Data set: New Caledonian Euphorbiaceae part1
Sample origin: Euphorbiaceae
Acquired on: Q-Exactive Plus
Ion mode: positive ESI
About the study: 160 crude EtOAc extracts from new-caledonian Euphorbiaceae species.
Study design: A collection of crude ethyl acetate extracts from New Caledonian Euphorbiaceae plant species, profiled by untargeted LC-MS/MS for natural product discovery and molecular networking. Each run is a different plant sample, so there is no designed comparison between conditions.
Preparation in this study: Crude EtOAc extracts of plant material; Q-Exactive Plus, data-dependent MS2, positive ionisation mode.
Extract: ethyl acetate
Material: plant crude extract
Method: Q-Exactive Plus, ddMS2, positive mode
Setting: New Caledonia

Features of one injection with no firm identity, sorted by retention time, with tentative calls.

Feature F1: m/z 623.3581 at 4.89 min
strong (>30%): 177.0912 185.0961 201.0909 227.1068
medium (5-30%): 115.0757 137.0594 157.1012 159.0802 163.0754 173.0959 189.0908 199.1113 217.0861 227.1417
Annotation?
Fragments with one fitting formula: 157.1012 C12H13+, 115.0757 C6H11O2+.

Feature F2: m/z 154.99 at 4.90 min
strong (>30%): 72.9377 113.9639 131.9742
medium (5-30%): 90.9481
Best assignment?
Likely inorganic or metal-containing ion.

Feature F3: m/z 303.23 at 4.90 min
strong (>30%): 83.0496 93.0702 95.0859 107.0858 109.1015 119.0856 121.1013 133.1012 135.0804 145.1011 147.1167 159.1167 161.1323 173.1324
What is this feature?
Fragments with one fitting formula: 173.1324 C13H17+, 161.1323 C12H17+, 135.0804 C9H11O+, 119.0856 C9H11+, 109.1015 C8H13+, 107.0858 C8H11+, 95.0859 C7H11+, 93.0702 C7H9+, 83.0496 C5H7O+.

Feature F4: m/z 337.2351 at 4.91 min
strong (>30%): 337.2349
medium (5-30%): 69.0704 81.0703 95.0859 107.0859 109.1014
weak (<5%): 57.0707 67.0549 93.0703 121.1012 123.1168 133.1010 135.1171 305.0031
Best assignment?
Fragments with one fitting formula: 123.1168 C9H15+, 109.1014 C8H13+, 107.0859 C8H11+, 95.0859 C7H11+, 93.0703 C7H9+, 81.0703 C6H9+, 69.0704 C5H9+, 67.0549 C5H7+.

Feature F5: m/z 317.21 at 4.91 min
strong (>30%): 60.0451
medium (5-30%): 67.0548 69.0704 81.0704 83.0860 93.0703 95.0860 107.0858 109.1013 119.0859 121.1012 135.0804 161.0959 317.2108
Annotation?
Fragments with one fitting formula: 135.0804 C9H11O+, 119.0859 C9H11+, 109.1013 C8H13+, 107.0858 C8H11+, 95.0860 C7H11+, 93.0703 C7H9+, 83.0860 C6H11+, 81.0704 C6H9+, 69.0704 C5H9+, 67.0548 C5H7+, 60.0451 C2H6NO+.

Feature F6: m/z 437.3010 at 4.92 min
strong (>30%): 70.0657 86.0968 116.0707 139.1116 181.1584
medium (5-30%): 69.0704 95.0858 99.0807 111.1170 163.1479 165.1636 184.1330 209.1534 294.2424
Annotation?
Fragments with one fitting formula: 165.1636 C12H21+, 163.1479 C12H19+, 116.0707 C5H10NO2+, 111.1170 C8H15+, 99.0807 C6H11O+, 95.0858 C7H11+, 86.0968 C5H12N+, 70.0657 C4H8N+, 69.0704 C5H9+. Possible markers: 86.0968 (leucine or isoleucine immonium), 70.0657 (proline immonium).

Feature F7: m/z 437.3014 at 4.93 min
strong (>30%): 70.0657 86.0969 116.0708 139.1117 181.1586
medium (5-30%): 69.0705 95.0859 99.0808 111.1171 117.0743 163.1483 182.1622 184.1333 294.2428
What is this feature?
Fragments with one fitting formula: 163.1483 C12H19+, 139.1117 C9H15O+, 116.0708 C5H10NO2+, 111.1171 C8H15+, 99.0808 C6H11O+, 95.0859 C7H11+, 86.0969 C5H12N+, 70.0657 C4H8N+, 69.0705 C5H9+. Possible markers: 86.0969 (leucine or isoleucine immonium), 70.0657 (proline immonium).

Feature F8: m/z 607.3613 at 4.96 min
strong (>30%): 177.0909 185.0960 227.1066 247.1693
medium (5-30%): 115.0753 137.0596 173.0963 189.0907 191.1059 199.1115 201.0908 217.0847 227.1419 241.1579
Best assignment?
Fragments with one fitting formula: 115.0753 C6H11O2+.

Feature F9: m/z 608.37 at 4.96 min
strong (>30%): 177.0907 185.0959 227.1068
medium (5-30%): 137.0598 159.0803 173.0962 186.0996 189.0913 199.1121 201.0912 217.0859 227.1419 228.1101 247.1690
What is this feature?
No confident match or formula.

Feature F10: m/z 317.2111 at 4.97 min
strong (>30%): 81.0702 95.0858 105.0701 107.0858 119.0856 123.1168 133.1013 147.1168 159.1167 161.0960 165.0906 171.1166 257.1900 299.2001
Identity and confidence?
Fragments with one fitting formula: 171.1166 C13H15+, 123.1168 C9H15+, 119.0856 C9H11+, 107.0858 C8H11+, 105.0701 C8H9+, 95.0858 C7H11+, 81.0702 C6H9+.

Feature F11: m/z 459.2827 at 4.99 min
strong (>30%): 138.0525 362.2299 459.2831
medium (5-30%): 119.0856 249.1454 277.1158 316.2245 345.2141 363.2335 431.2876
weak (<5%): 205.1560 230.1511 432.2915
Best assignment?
Fragments with one fitting formula: 119.0856 C9H11+.

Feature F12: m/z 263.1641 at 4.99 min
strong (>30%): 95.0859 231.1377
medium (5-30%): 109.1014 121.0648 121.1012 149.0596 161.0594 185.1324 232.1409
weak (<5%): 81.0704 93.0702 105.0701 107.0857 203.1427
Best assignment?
Fragments with one fitting formula: 121.0648 C8H9O+, 109.1014 C8H13+, 95.0859 C7H11+.

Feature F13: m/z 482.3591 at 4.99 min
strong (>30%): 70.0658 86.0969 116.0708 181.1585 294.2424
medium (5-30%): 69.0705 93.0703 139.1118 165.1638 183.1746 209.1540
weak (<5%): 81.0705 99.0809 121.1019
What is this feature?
Fragments with one fitting formula: 165.1638 C12H21+, 139.1118 C9H15O+, 116.0708 C5H10NO2+, 93.0703 C7H9+, 86.0969 C5H12N+, 70.0658 C4H8N+, 69.0705 C5H9+. Possible markers: 86.0969 (leucine or isoleucine immonium), 70.0658 (proline immonium).

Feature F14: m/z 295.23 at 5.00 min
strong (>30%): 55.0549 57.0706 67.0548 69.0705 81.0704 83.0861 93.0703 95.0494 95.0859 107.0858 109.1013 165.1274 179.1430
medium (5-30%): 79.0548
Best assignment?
Fragments with one fitting formula: 95.0859 C7H11+, 95.0494 C6H7O+, 93.0703 C7H9+, 83.0861 C6H11+, 81.0704 C6H9+, 79.0548 C6H7+, 69.0705 C5H9+, 67.0548 C5H7+, 57.0706 C4H9+, 55.0549 C4H7+.

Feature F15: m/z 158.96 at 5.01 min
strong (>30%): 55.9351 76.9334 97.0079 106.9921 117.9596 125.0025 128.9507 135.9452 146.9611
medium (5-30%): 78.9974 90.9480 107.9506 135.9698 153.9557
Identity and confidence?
Reads as calcium adduct ion (CaC4H2NO2Na+).

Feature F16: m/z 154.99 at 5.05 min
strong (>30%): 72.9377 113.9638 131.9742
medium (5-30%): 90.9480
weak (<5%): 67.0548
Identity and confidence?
Likely inorganic or metal-containing ion.

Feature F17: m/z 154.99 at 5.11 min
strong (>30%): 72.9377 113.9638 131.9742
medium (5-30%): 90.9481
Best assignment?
Likely inorganic or metal-containing ion.

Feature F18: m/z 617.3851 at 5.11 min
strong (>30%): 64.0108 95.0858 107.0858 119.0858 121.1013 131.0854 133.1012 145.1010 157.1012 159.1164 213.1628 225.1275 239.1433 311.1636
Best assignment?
Fragments with one fitting formula: 157.1012 C12H13+, 131.0854 C10H11+, 119.0858 C9H11+, 107.0858 C8H11+, 95.0858 C7H11+.

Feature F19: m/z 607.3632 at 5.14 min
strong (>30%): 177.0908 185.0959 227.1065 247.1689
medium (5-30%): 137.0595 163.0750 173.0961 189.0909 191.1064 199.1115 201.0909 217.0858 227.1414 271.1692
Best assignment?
No annotation.

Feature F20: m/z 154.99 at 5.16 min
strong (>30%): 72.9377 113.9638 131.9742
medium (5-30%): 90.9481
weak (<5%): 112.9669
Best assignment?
Likely inorganic or metal-containing ion.

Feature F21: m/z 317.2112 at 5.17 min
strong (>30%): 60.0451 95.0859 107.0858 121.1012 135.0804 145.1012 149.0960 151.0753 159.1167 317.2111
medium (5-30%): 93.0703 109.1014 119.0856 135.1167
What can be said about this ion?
Fragments with one fitting formula: 149.0960 C10H13O+, 135.0804 C9H11O+, 119.0856 C9H11+, 109.1014 C8H13+, 107.0858 C8H11+, 95.0859 C7H11+, 93.0703 C7H9+, 60.0451 C2H6NO+.

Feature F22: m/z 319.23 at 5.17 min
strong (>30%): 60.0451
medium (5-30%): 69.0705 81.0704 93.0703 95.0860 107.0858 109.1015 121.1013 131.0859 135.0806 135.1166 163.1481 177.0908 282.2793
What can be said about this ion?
Fragments with one fitting formula: 109.1015 C8H13+, 107.0858 C8H11+, 95.0860 C7H11+, 93.0703 C7H9+, 81.0704 C6H9+, 69.0705 C5H9+, 60.0451 C2H6NO+.

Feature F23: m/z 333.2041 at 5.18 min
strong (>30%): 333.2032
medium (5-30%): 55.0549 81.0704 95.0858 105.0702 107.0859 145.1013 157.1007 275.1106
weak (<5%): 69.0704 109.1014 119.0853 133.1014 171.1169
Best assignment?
Fragments with one fitting formula: 171.1169 C13H15+, 157.1007 C12H13+, 119.0853 C9H11+, 109.1014 C8H13+, 107.0859 C8H11+, 105.0702 C8H9+, 95.0858 C7H11+, 81.0704 C6H9+, 69.0704 C5H9+, 55.0549 C4H7+.

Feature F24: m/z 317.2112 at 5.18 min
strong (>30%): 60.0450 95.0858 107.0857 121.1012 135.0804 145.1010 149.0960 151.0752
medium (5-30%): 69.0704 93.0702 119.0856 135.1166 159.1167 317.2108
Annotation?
Fragments with one fitting formula: 135.0804 C9H11O+, 119.0856 C9H11+, 107.0857 C8H11+, 95.0858 C7H11+, 93.0702 C7H9+, 69.0704 C5H9+, 60.0450 C2H6NO+.

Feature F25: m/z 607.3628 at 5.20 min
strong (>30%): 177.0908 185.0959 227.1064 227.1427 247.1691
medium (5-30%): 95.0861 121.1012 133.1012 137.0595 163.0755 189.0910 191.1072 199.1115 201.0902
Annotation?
Fragments with one fitting formula: 95.0861 C7H11+.

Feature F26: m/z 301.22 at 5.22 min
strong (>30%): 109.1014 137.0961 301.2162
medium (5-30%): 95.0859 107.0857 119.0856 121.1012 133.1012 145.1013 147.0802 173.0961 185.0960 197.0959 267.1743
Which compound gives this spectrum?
Fragments with one fitting formula: 109.1014 C8H13+, 95.0859 C7H11+.

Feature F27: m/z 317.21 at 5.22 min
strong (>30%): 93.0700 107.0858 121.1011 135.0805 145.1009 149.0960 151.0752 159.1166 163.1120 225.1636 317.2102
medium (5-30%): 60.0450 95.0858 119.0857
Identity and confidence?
Fragments with one fitting formula: 163.1120 C11H15O+, 149.0960 C10H13O+, 135.0805 C9H11O+, 119.0857 C9H11+, 107.0858 C8H11+, 95.0858 C7H11+, 93.0700 C7H9+, 60.0450 C2H6NO+.

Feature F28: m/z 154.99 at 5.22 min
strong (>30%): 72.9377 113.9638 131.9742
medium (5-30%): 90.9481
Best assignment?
Likely inorganic or metal-containing ion.

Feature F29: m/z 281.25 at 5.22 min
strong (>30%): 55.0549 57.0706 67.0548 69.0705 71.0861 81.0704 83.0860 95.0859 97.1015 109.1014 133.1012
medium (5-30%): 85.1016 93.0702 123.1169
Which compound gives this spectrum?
Fragments with one fitting formula: 81.0704 C6H9+, 71.0861 C5H11+, 69.0705 C5H9+, 67.0548 C5H7+, 57.0706 C4H9+, 55.0549 C4H7+.
